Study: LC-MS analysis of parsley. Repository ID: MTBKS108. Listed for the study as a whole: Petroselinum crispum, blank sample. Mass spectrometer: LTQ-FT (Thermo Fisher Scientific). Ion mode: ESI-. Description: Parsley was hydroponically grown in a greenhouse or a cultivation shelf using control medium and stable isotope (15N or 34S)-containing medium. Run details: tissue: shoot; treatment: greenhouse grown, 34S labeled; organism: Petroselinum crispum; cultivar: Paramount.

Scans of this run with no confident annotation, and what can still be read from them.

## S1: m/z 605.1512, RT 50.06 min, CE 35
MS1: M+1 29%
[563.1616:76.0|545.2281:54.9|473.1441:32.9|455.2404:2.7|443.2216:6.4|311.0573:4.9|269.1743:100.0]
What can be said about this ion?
The ion is C28H29O15-. A better scan would help confirm this.

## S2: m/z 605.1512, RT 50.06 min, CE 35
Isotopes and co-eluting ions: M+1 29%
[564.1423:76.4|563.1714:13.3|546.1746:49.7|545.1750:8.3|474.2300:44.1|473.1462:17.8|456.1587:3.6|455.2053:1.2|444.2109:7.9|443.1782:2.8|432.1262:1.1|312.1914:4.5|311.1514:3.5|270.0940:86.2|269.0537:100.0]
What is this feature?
The ion is C28H29O15-. A better scan would help confirm this.

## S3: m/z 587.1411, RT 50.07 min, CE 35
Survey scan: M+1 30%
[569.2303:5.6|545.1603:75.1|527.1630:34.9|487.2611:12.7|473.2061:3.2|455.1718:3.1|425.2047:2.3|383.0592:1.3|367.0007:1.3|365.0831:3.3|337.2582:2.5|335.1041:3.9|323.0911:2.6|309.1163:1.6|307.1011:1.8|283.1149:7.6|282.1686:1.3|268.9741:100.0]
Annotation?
The ion is C28H27O14-. This ion alone may not settle the call. Some main peaks are unassigned, so the spectrum may be mixed.

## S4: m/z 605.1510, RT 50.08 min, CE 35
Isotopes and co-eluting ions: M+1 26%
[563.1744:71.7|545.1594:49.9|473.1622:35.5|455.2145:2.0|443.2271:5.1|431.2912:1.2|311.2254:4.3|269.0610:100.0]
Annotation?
The ion is C28H29O15-. A better scan would help confirm this. Some main peaks are unassigned, so the spectrum may be mixed.

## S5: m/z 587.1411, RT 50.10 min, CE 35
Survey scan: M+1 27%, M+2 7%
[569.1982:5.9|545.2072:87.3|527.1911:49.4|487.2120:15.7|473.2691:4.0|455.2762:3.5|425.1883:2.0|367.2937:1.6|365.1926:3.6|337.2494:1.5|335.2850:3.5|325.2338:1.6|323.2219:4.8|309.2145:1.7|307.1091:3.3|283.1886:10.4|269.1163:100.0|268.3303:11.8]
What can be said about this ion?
The ion is C28H27O14-. This ion alone may not settle the call. Some main peaks are unassigned, so the spectrum may be mixed.

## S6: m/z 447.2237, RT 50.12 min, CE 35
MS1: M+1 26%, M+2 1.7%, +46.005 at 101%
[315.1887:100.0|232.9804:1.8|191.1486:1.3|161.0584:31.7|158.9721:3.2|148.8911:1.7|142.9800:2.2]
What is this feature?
Tentative composition C21H35O10-. This ion alone may not settle the call. Some main peaks are unassigned, so the spectrum may be mixed.

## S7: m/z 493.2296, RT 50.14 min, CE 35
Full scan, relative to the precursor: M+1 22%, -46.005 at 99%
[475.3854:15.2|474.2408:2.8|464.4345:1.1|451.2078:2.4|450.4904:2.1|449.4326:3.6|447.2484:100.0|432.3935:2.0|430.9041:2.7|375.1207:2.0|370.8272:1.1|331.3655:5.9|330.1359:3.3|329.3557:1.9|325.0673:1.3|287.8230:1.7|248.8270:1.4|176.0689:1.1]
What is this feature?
Tentative composition C22H37O12-. A better scan would help confirm this. Some main peaks are unassigned, so the spectrum may be mixed.

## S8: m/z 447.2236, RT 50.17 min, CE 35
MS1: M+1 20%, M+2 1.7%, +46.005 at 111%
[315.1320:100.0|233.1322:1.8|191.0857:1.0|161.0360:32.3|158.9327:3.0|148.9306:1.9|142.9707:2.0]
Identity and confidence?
Tentative composition C21H35O10-. This ion alone may not settle the call.

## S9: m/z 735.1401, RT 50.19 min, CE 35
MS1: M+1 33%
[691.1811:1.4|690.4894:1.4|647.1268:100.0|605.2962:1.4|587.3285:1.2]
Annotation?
Formula candidates: C32H31O20-, score 0.85. The first would be C32H32O20 as [M-H]-. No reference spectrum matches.

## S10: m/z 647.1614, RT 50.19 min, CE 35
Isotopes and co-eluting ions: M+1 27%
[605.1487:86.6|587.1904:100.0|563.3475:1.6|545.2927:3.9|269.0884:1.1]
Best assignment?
The ion is C30H31O16-. A better scan would help confirm this. Some main peaks are unassigned, so the spectrum may be mixed.

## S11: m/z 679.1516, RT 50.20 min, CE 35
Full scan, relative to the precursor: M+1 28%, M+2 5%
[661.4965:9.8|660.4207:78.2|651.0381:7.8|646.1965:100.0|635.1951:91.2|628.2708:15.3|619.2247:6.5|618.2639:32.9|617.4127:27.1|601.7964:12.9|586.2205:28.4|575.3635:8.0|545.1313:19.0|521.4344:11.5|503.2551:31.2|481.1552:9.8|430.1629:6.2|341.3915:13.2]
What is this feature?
Tentative composition C30H31O18-. Some main peaks are unassigned, so the spectrum may be mixed.

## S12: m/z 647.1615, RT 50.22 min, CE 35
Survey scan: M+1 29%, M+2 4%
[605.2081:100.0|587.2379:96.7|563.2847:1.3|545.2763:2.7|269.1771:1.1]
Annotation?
Tentative composition C30H31O16-. A better scan would help confirm this. Some main peaks are unassigned, so the spectrum may be mixed.

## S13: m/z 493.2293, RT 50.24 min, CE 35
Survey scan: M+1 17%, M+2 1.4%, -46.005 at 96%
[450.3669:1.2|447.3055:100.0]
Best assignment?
Tentative composition C22H37O12-. A better scan would help confirm this. Some main peaks are unassigned, so the spectrum may be mixed.

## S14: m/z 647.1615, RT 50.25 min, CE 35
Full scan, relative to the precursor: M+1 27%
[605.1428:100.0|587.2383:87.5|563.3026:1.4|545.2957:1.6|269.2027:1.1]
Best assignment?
Tentative composition C30H31O16-. Some main peaks are unassigned, so the spectrum may be mixed.

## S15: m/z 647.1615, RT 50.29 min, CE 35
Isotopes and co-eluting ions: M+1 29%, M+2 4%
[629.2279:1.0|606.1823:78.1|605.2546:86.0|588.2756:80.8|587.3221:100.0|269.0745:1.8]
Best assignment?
The ion is C30H31O16-. A better scan would help confirm this. Some main peaks are unassigned, so the spectrum may be mixed.
